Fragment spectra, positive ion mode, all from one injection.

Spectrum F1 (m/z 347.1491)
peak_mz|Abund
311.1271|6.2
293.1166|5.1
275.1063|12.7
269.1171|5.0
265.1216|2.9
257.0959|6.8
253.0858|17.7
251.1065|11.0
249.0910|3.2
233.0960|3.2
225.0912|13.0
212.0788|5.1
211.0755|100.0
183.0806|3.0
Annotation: Tentatively Oc1ccc2cc1-c1cc(ccc1O)CC(O)C(O)CC(O)C(O)C2 or a related isomer (C19H22O6, [M+H]+). (p = 0.51). Retention time: 1.9 min.
Chance of each structure for C19H22O6 [M+H]+: Oc1ccc2cc1-c1cc(ccc1O)CC(O)C(O)CC(O)C(O)C2: 0.35; Oc1ccc2cc1-c1cc(ccc1O)CC(O)C(O)C(O)CC(O)C2: 0.11; other: 0.54
Peak assignments: 311.1271 C19H19O4+; 293.1166 C19H17O3+; 275.1063 C19H15O2+; 269.1171 C17H17O3+; 257.0959 C19H13O+; 253.0858 C16H13O3+; 251.1065 C17H15O2+; 225.0912 C15H13O2+; 211.0755 C14H11O2+

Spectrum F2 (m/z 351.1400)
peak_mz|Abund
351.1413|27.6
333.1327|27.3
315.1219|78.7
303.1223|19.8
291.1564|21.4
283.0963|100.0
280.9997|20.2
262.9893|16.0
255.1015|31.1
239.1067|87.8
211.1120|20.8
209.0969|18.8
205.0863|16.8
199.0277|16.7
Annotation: Reads as calcium adduct ion (CaC18H28O2Cl+). (p = 0.51). Retention time: 1.9 min.

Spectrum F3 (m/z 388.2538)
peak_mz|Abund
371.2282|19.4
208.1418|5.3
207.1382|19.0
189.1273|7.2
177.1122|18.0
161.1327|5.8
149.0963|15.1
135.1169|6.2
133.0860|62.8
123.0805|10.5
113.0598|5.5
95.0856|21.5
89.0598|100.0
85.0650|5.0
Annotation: [M+NH4]+ of C16H34O9, probably Octaethylene glycol, OCCOCCOCCOCCOCCOCCOCCOCCO. (p = 0.86). Retention time: 1.9 min.
Chance of each structure for C16H34O9 [M+NH4]+: Octaethylene glycol, OCCOCCOCCOCCOCCOCCOCCOCCO: 0.86; other: 0.14
Peak assignments: 371.2282 C16H35O9+; 207.1382 C13H19O2+; 189.1273 C13H17O+; 177.1122 C8H17O4+ from *CCOCCOCCOCCO; 161.1327 C12H17+; 149.0963 C10H13O+; 135.1169 C10H15+; 113.0598 C6H9O2+; 95.0856 C7H11+; 89.0598 C4H9O2+ from *CCOCCO; 85.0650 C5H9O+

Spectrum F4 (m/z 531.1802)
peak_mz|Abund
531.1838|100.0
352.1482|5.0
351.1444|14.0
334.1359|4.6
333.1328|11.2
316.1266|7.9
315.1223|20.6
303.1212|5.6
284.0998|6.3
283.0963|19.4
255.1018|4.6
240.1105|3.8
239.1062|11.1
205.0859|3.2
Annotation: Ion C25H32NaO11+, likely [M+Na]+ of C25H32O11; structure open. This ion alone may not settle the call. (p = 0.80). Retention time: 1.9 min.
Peak assignments: 531.1838 precursor; 351.1444 C18H23O7+; 283.0963 C17H15O4+; 255.1018 C16H15O3+; 239.1062 C16H15O2+; 205.0859 C12H13O3+

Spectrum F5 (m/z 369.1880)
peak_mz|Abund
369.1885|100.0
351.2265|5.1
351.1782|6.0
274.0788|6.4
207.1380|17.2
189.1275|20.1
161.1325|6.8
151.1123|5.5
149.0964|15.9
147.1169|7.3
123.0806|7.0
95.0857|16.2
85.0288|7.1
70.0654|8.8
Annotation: Ranked ion formulas (unconfirmed): C14H29N2O9+ (91% of fragment height). Precursor loses H2O to 351.1782. Low-mass fragments fit 161.1325 C12H17+, 151.1123 C10H15O+, 149.0964 C10H13O+, 147.1169 C11H15+, 95.0857 C7H11+, 85.0288 C4H5O2+, 70.0654 C4H8N+. Often a marker: 70.0654 (proline immonium); isomers are possible. Retention time: 1.9 min.

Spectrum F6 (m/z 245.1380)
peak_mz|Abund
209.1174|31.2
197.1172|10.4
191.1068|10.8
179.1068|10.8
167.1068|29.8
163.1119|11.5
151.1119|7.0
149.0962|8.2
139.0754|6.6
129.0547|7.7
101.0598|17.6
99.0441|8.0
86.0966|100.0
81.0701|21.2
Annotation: Precursor loses 2 H2O to 209.1174, 3 H2O to 191.1068. Low-mass fragments fit 86.0966 C5H12N+, 81.0701 C6H9+. Often a marker: 86.0966 (leucine or isoleucine immonium); isomers are possible. Retention time: 1.9 min.

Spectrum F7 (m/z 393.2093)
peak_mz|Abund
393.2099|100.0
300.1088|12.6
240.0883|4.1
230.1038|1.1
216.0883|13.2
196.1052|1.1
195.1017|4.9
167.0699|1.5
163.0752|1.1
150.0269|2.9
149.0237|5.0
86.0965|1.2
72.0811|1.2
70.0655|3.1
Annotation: Low-mass fragments fit 86.0965 C5H12N+, 72.0811 C4H10N+, 70.0655 C4H8N+. Often a marker: 70.0655 (proline immonium); isomers are possible. Retention time: 1.9 min.

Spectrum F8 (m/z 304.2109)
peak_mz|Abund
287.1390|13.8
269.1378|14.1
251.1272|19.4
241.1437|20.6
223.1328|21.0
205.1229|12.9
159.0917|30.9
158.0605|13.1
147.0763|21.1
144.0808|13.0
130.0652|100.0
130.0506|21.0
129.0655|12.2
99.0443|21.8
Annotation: Tentatively the lipid CAR 8:0;O (C15H29NO5, [M+H]+). A better scan would help confirm this. (p = 0.51). Retention time: 2.0 min.
Peak assignments: 241.1437 C13H21O4+; 223.1328 C13H19O3+; 205.1229 C13H17O2+; 144.0808 C10H10N+; 130.0652 C9H8N+; 130.0506 C5H8NO3+; 99.0443 C5H7O2+

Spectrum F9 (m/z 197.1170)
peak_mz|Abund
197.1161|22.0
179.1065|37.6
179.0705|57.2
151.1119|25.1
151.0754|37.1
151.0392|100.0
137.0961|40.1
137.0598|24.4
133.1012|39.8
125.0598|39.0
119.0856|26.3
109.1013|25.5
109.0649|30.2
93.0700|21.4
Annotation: Precursor loses H2O to 179.1065, CH2O2 to 151.1119, C2H6O to 151.0754, C2H4O2 to 137.0961. Low-mass fragments fit 119.0856 C9H11+, 109.1013 C8H13+, 93.0700 C7H9+. Retention time: 2.0 min.

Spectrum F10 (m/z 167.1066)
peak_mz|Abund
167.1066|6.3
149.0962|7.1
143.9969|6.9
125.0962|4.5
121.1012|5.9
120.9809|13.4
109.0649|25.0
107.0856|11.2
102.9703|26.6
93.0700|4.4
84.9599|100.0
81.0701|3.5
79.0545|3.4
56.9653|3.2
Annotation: Ion C10H15O2+, likely [M+H]+ of C10H14O2; structure open. Some main peaks are unassigned, so the spectrum may be mixed. Retention time: 2.0 min.

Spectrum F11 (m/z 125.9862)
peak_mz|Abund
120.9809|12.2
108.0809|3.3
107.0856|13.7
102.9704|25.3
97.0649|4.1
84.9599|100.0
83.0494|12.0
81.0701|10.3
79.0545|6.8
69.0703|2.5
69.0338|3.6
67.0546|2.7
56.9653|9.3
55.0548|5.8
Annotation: No confident match or formula. Retention time: 2.0 min.

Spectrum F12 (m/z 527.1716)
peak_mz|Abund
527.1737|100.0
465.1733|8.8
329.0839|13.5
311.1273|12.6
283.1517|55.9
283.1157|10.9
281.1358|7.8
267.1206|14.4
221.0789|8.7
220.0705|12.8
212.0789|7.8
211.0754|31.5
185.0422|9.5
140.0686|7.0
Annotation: Best ion formula, uncertain: C22H32NaO13+. A better scan would help confirm this. (p = 0.74). Retention time: 2.0 min.
Peak assignments: 527.1737 precursor; 465.1733 C21H30NaO10+; 329.0839 C12H18NaO9+; 283.1517 C13H24NaO5+; 283.1157 C12H20NaO6+; 281.1358 C13H22NaO5+; 267.1206 C12H20NaO5+; 221.0789 C10H14NaO4+; 220.0705 C10H13NaO4+•; 211.0754 C14H11O2+; 185.0422 C6H10NaO5+

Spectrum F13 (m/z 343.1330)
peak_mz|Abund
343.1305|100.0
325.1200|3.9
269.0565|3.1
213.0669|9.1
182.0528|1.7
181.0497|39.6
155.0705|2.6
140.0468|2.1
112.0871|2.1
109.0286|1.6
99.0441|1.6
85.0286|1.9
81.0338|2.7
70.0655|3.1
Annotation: Low-mass fragments fit 155.0705 C8H11O3+, 81.0338 C5H5O+, 70.0655 C4H8N+. Retention time: 2.0 min.

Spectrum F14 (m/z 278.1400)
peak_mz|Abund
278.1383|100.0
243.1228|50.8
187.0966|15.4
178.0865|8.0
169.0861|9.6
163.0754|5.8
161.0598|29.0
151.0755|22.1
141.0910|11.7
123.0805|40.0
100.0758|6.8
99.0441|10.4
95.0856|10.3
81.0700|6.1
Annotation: Best ion formula, uncertain: C15H20NO4+. A better scan would help confirm this. (p = 0.67). Retention time: 2.0 min.
Peak assignments: 278.1383 precursor; 187.0966 C9H15O4+; 178.0865 C10H12NO2+; 169.0861 C9H13O3+; 163.0754 C10H11O2+; 161.0598 C10H9O2+; 151.0755 C9H11O2+; 141.0910 C8H13O2+; 100.0758 C5H10NO+; 99.0441 C5H7O2+; 95.0856 C7H11+; 81.0700 C6H9+

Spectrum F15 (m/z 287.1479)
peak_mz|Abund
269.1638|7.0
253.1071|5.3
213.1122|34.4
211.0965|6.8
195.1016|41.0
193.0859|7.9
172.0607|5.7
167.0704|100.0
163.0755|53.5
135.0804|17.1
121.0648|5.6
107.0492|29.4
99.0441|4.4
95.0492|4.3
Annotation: Ion C14H23O6+, likely [M+H]+ of C14H22O6; structure open. (p = 0.85). Retention time: 2.0 min.
Chance of each structure for C14H22O6 [M+H]+: COc1cc(CCCO)cc(OC)c1OC(CO)CO: 0.13; other: 0.87
Peak assignments: 253.1071 C13H17O5+; 213.1122 C11H17O4+; 211.0965 C11H15O4+; 195.1016 C11H15O3+; 193.0859 C11H13O3+; 167.0704 C9H11O3+; 121.0648 C8H9O+; 107.0492 C7H7O+; 99.0441 C5H7O2+; 95.0492 C6H7O+

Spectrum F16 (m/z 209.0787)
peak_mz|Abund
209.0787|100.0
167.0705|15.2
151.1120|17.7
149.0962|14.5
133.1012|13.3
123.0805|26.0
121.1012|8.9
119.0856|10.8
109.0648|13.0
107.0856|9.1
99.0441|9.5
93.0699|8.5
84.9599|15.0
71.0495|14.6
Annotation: Best ion formula, uncertain: C9H14NaO4+. (p = 0.56). Retention time: 2.0 min.
Peak assignments: 209.0787 precursor; 167.0705 C9H11O3+; 109.0648 C7H9O+; 107.0856 C8H11+; 99.0441 C5H7O2+; 93.0699 C7H9+; 71.0495 C4H7O+

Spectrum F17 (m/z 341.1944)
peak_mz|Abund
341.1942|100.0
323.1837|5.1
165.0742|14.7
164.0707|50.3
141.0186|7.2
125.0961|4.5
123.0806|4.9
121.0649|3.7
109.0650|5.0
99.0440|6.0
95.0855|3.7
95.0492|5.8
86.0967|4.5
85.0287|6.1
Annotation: Best ion formula, uncertain: C18H29O6+. A better scan would help confirm this. Retention time: 2.1 min.

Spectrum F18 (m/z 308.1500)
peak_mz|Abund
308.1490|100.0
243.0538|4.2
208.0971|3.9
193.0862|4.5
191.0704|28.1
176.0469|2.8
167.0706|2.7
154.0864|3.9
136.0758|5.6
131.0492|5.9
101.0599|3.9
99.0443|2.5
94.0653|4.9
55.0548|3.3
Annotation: Best ion formula, uncertain: C16H22NO5+. (p = 0.77). Retention time: 2.1 min.
Peak assignments: 308.1490 precursor; 208.0971 C11H14NO3+; 193.0862 C11H13O3+; 191.0704 C11H11O3+; 176.0469 C10H8O3+•; 167.0706 C9H11O3+; 154.0864 C8H12NO2+; 136.0758 C8H10NO+; 131.0492 C9H7O+; 101.0599 C5H9O2+; 99.0443 C5H7O2+; 94.0653 C6H8N+; 55.0548 C4H7+

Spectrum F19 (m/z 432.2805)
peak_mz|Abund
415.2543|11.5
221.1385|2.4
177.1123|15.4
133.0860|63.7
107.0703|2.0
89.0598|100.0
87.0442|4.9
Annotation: [M+NH4]+ of C18H38O10, probably Nonaethylene glycol, OCCOCCOCCOCCOCCOCCOCCOCCOCCO. Likely class: Organooxygen compounds. (p = 0.88). Retention time: 2.1 min.
Chance of each structure for C18H38O10 [M+NH4]+: Nonaethylene glycol, OCCOCCOCCOCCOCCOCCOCCOCCOCCO: 0.88; other: 0.12
Peak assignments: 415.2543 C18H39O10+; 177.1123 C8H17O4+ from *CCOCCOCCOCCO; 89.0598 C4H9O2+ from *CCOCCO; 87.0442 C4H7O2+

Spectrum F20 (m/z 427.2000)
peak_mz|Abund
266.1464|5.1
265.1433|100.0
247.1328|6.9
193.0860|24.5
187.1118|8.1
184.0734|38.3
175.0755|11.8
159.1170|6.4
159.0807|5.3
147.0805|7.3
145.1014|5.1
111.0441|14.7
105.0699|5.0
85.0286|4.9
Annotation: Reads as calcium adduct ion (CaC18H33N3O6+). (p = 0.51). Retention time: 2.1 min.

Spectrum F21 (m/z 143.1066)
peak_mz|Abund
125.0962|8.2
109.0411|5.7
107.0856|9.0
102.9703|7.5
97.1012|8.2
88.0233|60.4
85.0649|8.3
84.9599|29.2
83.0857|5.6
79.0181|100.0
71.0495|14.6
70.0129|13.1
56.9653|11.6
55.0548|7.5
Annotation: Ion C8H15O2+, likely [M+H]+ of C8H14O2; structure open. Some main peaks are unassigned, so the spectrum may be mixed. Retention time: 2.1 min.

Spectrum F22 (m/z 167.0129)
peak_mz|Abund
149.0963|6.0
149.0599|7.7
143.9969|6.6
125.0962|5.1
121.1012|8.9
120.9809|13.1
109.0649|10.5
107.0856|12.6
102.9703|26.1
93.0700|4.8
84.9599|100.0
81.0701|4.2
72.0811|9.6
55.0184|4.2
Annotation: Reads as inorganic or metal-containing ion. (p = 0.80). Retention time: 2.1 min.

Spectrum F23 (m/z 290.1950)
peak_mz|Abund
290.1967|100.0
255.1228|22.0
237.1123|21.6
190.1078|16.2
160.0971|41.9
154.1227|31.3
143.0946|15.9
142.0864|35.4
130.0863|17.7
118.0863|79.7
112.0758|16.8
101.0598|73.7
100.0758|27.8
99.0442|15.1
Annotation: Best ion formula, uncertain: C14H28NO5+. A better scan would help confirm this. (p = 0.72). Retention time: 2.2 min.
Peak assignments: 290.1967 precursor; 190.1078 C8H16NO4+; 160.0971 C7H14NO3+; 154.1227 C9H16NO+; 142.0864 C7H12NO2+; 130.0863 C6H12NO2+; 118.0863 C5H12NO2+; 112.0758 C6H10NO+; 101.0598 C5H9O2+; 100.0758 C5H10NO+; 99.0442 C5H7O2+

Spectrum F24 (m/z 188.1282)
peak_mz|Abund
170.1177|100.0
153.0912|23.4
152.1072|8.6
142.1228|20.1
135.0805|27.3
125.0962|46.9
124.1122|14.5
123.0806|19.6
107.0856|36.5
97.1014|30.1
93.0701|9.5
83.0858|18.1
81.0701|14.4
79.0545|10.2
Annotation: Tentatively 9-amino-9-oxononanoic acid, NC(=O)CCCCCCCC(=O)O (C9H17NO3, [M+H]+). (p = 0.51). Retention time: 2.2 min.
Chance of each structure for C9H17NO3 [M+H]+: 9-amino-9-oxononanoic acid, NC(=O)CCCCCCCC(=O)O: 0.51; 8-amino-7-oxononanoic acid, CC(N)C(=O)CCCCCC(=O)O: 0.07; 8-amino-2-methyl-8-oxooctanoic acid, CC(CCCCCC(N)=O)C(=O)O: 0.05; other: 0.37
Peak assignments: 170.1177 C9H16NO2+; 153.0912 C9H13O2+; 152.1072 C9H14NO+; 142.1228 C8H16NO+; 124.1122 C8H14N+; 107.0856 C8H11+; 97.1014 C7H13+; 93.0701 C7H9+; 83.0858 C6H11+; 81.0701 C6H9+; 79.0545 C6H7+

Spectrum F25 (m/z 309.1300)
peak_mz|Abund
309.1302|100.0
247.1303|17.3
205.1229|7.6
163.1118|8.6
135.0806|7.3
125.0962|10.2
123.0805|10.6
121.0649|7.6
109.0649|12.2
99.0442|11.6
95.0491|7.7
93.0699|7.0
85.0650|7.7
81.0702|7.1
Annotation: Ranked ion formulas (unconfirmed): C11H21N2O8+ (91% of fragment height); C12H25N2O3S2+ (91% of fragment height). Top candidate: [M+H]+ of C11H20N2O8. If C11H21N2O8+: assigned ions: 247.1303 C10H19N2O5+, 121.0649 C8H9O+, 109.0649 C7H9O+, 99.0442 C5H7O2+, 95.0491 C6H7O+, 93.0699 C7H9+, 85.0650 C5H9O+, 81.0702 C6H9+. Retention time: 2.2 min.

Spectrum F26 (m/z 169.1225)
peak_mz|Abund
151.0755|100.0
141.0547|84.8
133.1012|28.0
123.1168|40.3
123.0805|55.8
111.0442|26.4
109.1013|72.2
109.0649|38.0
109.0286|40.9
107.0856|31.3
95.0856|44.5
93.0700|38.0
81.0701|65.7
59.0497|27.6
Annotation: Ion C10H17O2+, likely [M+H]+ of C10H16O2; structure open. (p = 0.98). Retention time: 2.2 min.
Peak assignments: 123.1168 C9H15+; 111.0442 C6H7O2+; 109.1013 C8H13+; 109.0649 C7H9O+; 107.0856 C8H11+; 95.0856 C7H11+; 93.0700 C7H9+; 81.0701 C6H9+; 59.0497 C3H7O+

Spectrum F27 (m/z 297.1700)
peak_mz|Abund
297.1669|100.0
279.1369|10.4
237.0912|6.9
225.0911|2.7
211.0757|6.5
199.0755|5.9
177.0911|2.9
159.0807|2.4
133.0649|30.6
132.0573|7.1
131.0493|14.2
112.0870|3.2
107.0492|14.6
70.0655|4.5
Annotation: Ranked ion formulas (unconfirmed): C17H21N4O+ (79% of fragment height). Low-mass fragments fit 70.0655 C4H8N+. Retention time: 2.2 min.

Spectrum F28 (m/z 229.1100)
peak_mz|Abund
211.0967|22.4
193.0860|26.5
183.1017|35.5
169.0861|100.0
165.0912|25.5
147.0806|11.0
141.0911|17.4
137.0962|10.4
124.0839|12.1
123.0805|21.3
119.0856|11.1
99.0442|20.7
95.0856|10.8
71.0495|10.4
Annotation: Low-mass fragments fit 119.0856 C9H11+, 95.0856 C7H11+, 71.0495 C4H7O+. Retention time: 2.2 min.

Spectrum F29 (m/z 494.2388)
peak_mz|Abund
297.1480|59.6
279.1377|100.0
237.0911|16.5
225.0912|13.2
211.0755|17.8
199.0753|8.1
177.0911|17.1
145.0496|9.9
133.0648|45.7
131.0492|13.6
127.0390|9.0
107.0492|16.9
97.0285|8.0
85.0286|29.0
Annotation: Ion C25H36NO9+, likely [M+NH4]+ of C25H32O9; structure open. (p = 0.98). Retention time: 2.2 min.
Chance of each structure for C25H32O9 [M+NH4]+: OCC1OC(Oc2ccc3cc2Oc2ccc(cc2)CCC(O)CC(O)CC3)C(O)C(O)C1O (in silico): 0.10; other: 0.90
Peak assignments: 297.1480 C19H21O3+; 237.0911 C16H13O2+; 225.0912 C15H13O2+; 211.0755 C14H11O2+; 199.0753 C13H11O2+; 177.0911 C11H13O2+; 145.0496 C6H9O4+; 133.0648 C9H9O+; 131.0492 C9H7O+; 127.0390 C6H7O3+; 107.0492 C7H7O+; 97.0285 C5H5O2+; 85.0286 C4H5O2+

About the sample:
Organism: Homo sapiens
Mass spectrometer: Q Exactive
Study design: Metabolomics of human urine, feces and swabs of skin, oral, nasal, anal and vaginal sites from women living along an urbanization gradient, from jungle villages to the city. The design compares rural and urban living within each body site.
Material: vagina
Clinical group: healthy
Extract: ethanol-water (9:1)
Method: C18 positive ESI, Q Exactive
Title: Amerindians UrbanizationGradient
